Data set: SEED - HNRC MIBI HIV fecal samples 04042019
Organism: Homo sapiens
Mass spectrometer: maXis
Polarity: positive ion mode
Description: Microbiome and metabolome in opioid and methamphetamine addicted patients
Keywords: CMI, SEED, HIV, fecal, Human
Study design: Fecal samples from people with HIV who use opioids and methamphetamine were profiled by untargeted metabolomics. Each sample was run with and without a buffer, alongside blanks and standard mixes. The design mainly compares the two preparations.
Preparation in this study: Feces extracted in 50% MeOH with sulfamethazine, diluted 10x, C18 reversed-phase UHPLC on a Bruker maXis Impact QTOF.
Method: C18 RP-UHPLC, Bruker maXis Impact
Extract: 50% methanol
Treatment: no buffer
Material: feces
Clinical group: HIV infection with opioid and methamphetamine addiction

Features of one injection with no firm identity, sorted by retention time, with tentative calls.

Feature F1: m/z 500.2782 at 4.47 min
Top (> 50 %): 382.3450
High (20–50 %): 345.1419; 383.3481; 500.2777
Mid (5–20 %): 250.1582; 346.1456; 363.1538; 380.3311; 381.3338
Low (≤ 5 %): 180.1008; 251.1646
Tentative composition C27H43NNaO4S+. This scan alone may not settle the call. Much of the strong signal is not assigned to this ion.

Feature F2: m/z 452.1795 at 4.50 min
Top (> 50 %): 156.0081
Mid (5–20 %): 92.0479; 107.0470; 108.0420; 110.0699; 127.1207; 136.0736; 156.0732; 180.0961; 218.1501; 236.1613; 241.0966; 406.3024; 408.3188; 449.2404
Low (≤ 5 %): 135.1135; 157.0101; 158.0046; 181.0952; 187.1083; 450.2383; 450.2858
Tentative composition C21H30N3O6S+. This scan alone may not settle the call.
Assigned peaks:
236.1613 = C14H22NO2+
181.0952 = C9H13N2O2+
180.0961 = C5H14N3O4+
136.0736 = C8H10NO+
127.1207 = C7H15N2+
110.0699 = C5H8N3+
92.0479 = C6H6N+

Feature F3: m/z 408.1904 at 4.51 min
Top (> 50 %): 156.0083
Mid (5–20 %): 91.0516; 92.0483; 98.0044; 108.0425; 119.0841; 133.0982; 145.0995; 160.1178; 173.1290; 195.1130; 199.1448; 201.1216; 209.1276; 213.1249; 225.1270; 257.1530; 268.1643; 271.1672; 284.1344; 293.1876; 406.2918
Tentative composition C20H30N3O4S+. This scan alone may not settle the call.

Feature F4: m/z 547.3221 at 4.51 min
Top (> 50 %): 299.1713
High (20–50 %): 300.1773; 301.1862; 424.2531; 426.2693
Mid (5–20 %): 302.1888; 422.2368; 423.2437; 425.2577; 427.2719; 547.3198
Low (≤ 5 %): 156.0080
Likely formula C32H42N4O4 ([M+H]+, ion C32H43N4O4+).
Assigned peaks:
547.3198 = C32H43N4O4+ (precursor)
426.2693 = C25H36N3O3+
424.2531 = C25H34N3O3+
422.2368 = C25H32N3O3+
299.1713 = C18H23N2O2+

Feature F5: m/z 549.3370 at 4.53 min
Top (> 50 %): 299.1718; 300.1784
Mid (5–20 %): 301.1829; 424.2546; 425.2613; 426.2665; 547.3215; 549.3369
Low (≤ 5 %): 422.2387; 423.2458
Tentative composition C32H43N4O4+. What was isolated is the M+2 isotope of that ion.

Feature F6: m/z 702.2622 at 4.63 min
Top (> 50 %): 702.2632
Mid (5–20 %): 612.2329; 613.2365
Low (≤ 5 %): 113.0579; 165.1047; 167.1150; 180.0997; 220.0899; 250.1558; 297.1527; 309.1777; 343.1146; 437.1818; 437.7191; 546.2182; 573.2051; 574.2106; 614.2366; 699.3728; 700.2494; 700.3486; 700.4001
No formula scored well. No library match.

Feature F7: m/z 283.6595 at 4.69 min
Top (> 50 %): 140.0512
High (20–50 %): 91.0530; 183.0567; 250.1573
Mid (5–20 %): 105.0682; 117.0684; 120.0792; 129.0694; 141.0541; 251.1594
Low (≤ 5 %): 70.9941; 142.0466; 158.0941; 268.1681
No formula scored well. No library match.

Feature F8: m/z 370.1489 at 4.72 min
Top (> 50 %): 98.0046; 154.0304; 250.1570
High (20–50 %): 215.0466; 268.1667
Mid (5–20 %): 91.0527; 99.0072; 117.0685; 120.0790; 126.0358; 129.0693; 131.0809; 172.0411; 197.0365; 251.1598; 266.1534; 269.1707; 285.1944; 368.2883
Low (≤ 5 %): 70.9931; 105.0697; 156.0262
Fragments with one fitting formula: 129.0693 C10H9+, 117.0685 C9H9+. No formula scored well. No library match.
